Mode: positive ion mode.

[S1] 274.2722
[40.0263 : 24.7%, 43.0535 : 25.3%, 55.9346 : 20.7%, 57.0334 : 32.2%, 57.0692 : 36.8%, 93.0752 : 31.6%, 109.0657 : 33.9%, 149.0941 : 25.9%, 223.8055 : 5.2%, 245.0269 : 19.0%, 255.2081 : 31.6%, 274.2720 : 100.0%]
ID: Ion formula probably C16H36NO2+. Observed at 770 s. Energy setting: 20.

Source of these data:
Source: Homo sapiens
Mass spectrometer: Bruker TIMS tof MS
Material: urine
Extract: FASP residue (concentrate)
This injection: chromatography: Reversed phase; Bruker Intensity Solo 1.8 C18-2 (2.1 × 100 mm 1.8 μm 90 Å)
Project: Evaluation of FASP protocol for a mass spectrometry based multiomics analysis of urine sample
